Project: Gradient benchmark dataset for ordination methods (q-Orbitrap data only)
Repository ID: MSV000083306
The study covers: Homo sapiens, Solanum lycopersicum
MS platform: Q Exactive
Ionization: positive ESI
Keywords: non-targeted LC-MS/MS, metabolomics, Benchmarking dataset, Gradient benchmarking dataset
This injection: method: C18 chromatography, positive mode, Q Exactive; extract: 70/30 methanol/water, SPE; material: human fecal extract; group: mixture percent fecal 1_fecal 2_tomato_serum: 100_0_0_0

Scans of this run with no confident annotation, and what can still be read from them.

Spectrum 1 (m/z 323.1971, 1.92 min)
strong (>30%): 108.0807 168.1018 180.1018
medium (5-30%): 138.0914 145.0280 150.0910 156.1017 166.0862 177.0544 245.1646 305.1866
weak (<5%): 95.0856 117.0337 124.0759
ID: Best ion formula, uncertain: C17H27N2O4+. (p = 0.64).
Peak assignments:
  305.1866: C17H25N2O3+ (H2O lost)
  245.1646: C15H21N2O+ (C2H6O3 lost)
  180.1018: C10H14NO2+ (C7H13NO2 lost)
  177.0544: C10H9O3+ (C7H18N2O lost)
  168.1018: C9H14NO2+ (C8H13NO2 lost)
  166.0862: C9H12NO2+ (C8H15NO2 lost)
  156.1017: C8H14NO2+ (C9H13NO2 lost)
  150.0910: C9H12NO+ (C8H15NO3 lost)
  145.0280: C9H5O2+ (C8H22N2O2 lost)
  138.0914: C8H12NO+ (C9H15NO3 lost)
  124.0759: C7H10NO+ (C10H17NO3 lost)
  117.0337: C8H5O+
  108.0807: C7H10N+
  95.0856: C7H11+

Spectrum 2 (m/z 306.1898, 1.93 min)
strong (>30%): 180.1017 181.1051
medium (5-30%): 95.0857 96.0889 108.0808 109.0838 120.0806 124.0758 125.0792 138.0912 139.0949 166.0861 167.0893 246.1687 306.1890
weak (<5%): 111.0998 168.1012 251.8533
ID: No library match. Formula: undetermined. Neutral losses: C2H4O2 to 246.1687. By mass alone: 138.0912 C8H12NO+, 124.0758 C7H10NO+, 120.0806 C8H10N+, 108.0808 C7H10N+, 95.0857 C7H11+.

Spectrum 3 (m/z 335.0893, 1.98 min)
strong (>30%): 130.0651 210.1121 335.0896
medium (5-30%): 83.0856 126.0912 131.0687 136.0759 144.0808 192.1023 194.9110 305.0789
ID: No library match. Formula: undetermined. Neutral losses: CH2O to 305.0789. By mass alone: 144.0808 C10H10N+, 136.0759 C8H10NO+, 130.0651 C9H8N+, 126.0912 C7H12NO+, 83.0856 C6H11+. Commonly read as 130.0651 (indole methylene), though other structures fit.

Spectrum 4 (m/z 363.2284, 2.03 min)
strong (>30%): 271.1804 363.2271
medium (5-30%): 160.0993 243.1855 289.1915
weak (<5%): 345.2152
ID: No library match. Candidate ion formulas, none certain: C20H31N2O4+ (score 0.82, explains 91%). If right, neutral C20H30N2O4, [M+H]+. Assuming C20H31N2O4+: main product ions: 289.1915 C17H25N2O2+, 271.1804 C17H23N2O+, 243.1855 C16H23N2+.

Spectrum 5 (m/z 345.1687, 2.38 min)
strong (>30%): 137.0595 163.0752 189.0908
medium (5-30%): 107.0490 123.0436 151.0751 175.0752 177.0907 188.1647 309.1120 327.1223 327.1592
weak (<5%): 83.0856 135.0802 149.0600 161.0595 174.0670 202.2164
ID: Composition C20H25O5+; not identified further. (p = 1.00).
Peak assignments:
  327.1592: C20H23O4+ (H2O lost)
  189.0908: C12H13O2+ (C8H12O3 lost)
  177.0907: C11H13O2+ (C9H12O3 lost)
  175.0752: C11H11O2+ (C9H14O3 lost)
  163.0752: C10H11O2+ (C10H14O3 lost)
  161.0595: C10H9O2+ (C10H16O3 lost)
  151.0751: C9H11O2+ (C11H14O3 lost)
  149.0600: C9H9O2+ (C11H16O3 lost)
  137.0595: C8H9O2+
  135.0802: C9H11O+
  123.0436: C7H7O2+
  107.0490: C7H7O+
  83.0856: C6H11+
Structure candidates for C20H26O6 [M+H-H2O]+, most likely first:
  Secoisolariciresinol, COc1cc(CC(CO)C(CO)Cc2ccc(O)c(OC)c2)ccc1O (0.20)
  none of these (0.80)

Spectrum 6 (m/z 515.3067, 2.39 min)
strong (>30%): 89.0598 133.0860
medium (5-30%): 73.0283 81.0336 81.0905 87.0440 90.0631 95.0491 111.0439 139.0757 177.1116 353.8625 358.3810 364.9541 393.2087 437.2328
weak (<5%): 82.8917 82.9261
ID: Best ion formula, uncertain: C23H47O12+. (p = 0.55).
Peak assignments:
  177.1116: C8H17O4+
  139.0757: C8H11O2+
  111.0439: C6H7O2+
  95.0491: C6H7O+
  89.0598: C4H9O2+
  87.0440: C4H7O2+
  81.0336: C5H5O+
  73.0283: C3H5O2+

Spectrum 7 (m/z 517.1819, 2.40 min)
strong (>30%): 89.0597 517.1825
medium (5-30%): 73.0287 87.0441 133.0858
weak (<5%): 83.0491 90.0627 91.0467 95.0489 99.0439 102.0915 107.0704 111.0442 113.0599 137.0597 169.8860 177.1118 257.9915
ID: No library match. Candidate ion formulas, none certain: C28H30NaO8+ (score 0.11, explains 81%). By mass alone: 111.0442 C6H7O2+, 89.0597 C4H9O2+, 87.0441 C4H7O2+, 73.0287 C3H5O2+. Commonly read as 89.0597 (polyethylene glycol unit), though other structures fit.

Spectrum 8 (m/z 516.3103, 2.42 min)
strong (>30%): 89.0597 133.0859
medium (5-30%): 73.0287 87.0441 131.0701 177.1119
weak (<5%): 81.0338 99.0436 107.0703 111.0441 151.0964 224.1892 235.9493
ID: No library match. Candidate ion formulas, none certain: C25H46N3O6S+ (score 0.14, explains 92%). By mass alone: 131.0701 C6H11O3+, 89.0597 C4H9O2+, 87.0441 C4H7O2+, 73.0287 C3H5O2+. Commonly read as 89.0597 (polyethylene glycol unit), though other structures fit.

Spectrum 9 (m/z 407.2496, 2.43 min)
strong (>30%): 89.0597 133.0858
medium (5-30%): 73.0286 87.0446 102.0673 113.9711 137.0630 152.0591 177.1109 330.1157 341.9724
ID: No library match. Formula: undetermined. By mass alone: 89.0597 C4H9O2+, 87.0446 C4H7O2+, 73.0286 C3H5O2+. Commonly read as 89.0597 (polyethylene glycol unit), though other structures fit.

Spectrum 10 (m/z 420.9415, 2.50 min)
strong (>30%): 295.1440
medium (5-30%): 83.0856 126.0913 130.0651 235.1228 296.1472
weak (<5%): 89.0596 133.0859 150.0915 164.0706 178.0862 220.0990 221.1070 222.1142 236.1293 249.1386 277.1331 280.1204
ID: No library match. Formula: undetermined. By mass alone: 130.0651 C9H8N+, 126.0913 C7H12NO+, 83.0856 C6H11+.

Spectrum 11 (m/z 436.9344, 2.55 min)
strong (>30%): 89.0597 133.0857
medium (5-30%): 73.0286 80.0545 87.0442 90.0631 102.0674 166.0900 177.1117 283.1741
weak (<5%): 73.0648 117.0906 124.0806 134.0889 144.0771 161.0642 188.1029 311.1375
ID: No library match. Formula: undetermined. By mass alone: 89.0597 C4H9O2+, 87.0442 C4H7O2+, 73.0286 C3H5O2+. Commonly read as 89.0597 (polyethylene glycol unit), though other structures fit.

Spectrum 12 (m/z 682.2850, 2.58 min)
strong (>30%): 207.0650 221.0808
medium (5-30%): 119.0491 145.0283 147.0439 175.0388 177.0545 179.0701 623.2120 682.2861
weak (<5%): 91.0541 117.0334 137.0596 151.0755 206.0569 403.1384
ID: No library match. Candidate ion formulas, none certain: C36H44NO12+ (score 0.30, explains 100%). Neutral losses: C3H9N to 623.2120.

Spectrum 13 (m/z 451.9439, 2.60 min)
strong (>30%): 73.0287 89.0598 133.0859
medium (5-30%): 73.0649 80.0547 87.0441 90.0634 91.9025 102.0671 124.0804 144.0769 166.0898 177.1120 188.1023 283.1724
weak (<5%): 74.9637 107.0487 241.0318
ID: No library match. Formula: undetermined. By mass alone: 144.0769 C5H10N3O2+, 89.0598 C4H9O2+, 87.0441 C4H7O2+, 73.0649 C4H9O+, 73.0287 C3H5O2+. Commonly read as 89.0598 (polyethylene glycol unit), though other structures fit.

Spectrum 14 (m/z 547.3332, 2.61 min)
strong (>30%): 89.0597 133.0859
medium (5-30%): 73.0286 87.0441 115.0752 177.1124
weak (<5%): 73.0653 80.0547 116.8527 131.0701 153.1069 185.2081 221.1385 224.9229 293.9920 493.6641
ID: Likely dodecaethylene glycol, OCCOCCOCCOCCOCCOCCOCCOCCOCCOCCOCCOCCO or a close isomer (C24H50O13, [M+H]+). (p = 0.80).
Peak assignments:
  177.1124: C8H17O4+
  131.0701: C6H11O3+
  115.0752: C6H11O2+
  89.0597: C4H9O2+
  87.0441: C4H7O2+
  73.0286: C3H5O2+
Structure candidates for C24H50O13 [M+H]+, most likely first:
  dodecaethylene glycol, OCCOCCOCCOCCOCCOCCOCCOCCOCCOCCOCCOCCO (0.41)
  none of these (0.59)

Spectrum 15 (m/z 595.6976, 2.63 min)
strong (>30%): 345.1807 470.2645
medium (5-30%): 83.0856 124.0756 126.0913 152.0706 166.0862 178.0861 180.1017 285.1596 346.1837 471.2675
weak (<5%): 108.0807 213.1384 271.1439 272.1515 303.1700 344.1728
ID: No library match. Formula: undetermined. By mass alone: 152.0706 C8H10NO2+, 126.0913 C7H12NO+, 124.0756 C7H10NO+, 83.0856 C6H11+.

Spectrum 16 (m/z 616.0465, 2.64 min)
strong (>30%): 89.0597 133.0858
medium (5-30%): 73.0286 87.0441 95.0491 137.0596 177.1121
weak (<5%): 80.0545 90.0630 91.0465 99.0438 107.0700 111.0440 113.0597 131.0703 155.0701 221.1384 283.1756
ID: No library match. Formula: undetermined. By mass alone: 95.0491 C6H7O+, 89.0597 C4H9O2+, 87.0441 C4H7O2+, 73.0286 C3H5O2+. Commonly read as 89.0597 (polyethylene glycol unit), though other structures fit.

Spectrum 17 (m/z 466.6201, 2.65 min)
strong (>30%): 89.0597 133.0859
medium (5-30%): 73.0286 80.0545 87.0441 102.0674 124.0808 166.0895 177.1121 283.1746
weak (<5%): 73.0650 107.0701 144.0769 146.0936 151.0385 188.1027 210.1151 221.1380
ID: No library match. Formula: undetermined. By mass alone: 89.0597 C4H9O2+, 87.0441 C4H7O2+, 73.0286 C3H5O2+. Commonly read as 89.0597 (polyethylene glycol unit), though other structures fit.

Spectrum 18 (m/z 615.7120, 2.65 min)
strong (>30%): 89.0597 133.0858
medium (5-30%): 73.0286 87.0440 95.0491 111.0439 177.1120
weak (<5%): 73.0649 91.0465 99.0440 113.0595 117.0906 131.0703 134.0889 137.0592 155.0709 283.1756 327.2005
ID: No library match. Formula: undetermined. By mass alone: 111.0439 C6H7O2+, 95.0491 C6H7O+, 89.0597 C4H9O2+, 87.0440 C4H7O2+, 73.0286 C3H5O2+. Commonly read as 89.0597 (polyethylene glycol unit), though other structures fit.

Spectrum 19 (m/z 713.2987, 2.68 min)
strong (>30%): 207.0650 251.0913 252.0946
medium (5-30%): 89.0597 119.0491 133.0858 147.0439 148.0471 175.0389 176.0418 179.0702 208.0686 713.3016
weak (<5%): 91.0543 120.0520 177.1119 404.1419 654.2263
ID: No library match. Formula: undetermined. By mass alone: 89.0597 C4H9O2+. Commonly read as 89.0597 (polyethylene glycol unit), though other structures fit.

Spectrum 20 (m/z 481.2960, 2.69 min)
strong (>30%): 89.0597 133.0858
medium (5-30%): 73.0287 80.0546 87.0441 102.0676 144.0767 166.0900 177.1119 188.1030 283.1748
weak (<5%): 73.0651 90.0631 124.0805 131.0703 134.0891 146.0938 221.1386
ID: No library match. Formula: undetermined. By mass alone: 144.0767 C5H10N3O2+, 89.0597 C4H9O2+, 87.0441 C4H7O2+, 73.0287 C3H5O2+. Commonly read as 89.0597 (polyethylene glycol unit), though other structures fit.

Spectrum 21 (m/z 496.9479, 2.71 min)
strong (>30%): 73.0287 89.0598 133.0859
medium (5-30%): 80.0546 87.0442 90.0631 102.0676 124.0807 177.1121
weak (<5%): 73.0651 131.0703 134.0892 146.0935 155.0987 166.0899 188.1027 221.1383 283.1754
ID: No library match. Formula: undetermined. By mass alone: 89.0598 C4H9O2+, 87.0442 C4H7O2+, 73.0287 C3H5O2+. Commonly read as 89.0598 (polyethylene glycol unit), though other structures fit.

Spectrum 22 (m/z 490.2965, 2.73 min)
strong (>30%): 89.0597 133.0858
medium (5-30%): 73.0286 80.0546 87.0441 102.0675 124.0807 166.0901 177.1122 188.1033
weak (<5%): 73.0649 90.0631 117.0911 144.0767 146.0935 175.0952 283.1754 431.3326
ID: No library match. Formula: undetermined. By mass alone: 89.0597 C4H9O2+, 87.0441 C4H7O2+, 73.0286 C3H5O2+. Commonly read as 89.0597 (polyethylene glycol unit), though other structures fit.

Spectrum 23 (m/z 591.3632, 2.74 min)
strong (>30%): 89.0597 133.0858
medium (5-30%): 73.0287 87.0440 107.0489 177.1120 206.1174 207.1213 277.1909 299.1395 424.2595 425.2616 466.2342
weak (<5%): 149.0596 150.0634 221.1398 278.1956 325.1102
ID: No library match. Formula: undetermined. By mass alone: 107.0489 C7H7O+, 89.0597 C4H9O2+, 87.0440 C4H7O2+, 73.0287 C3H5O2+. Commonly read as 89.0597 (polyethylene glycol unit), though other structures fit.

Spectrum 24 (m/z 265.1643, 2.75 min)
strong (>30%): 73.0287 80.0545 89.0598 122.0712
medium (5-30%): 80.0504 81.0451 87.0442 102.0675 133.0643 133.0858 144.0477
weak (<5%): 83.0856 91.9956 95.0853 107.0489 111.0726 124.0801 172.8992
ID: Best ion formula, uncertain: C12H25O6+. (p = 0.70).
Peak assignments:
  133.0643: C9H9O+ (C3H16O5 lost)
  107.0489: C7H7O+ (C5H18O5 lost)
  89.0598: C4H9O2+ (C8H16O4 lost)
  87.0442: C4H7O2+ (C8H18O4 lost)
  83.0856: C6H11+ (C6H14O6 lost)
  73.0287: C3H5O2+ (C9H20O4 lost)

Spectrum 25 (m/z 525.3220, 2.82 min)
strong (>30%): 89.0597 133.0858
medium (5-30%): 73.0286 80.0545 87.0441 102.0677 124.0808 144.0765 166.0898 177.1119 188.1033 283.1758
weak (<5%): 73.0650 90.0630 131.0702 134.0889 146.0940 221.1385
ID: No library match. Formula: undetermined. By mass alone: 144.0765 C5H10N3O2+, 89.0597 C4H9O2+, 87.0441 C4H7O2+, 73.0286 C3H5O2+. Commonly read as 89.0597 (polyethylene glycol unit), though other structures fit.
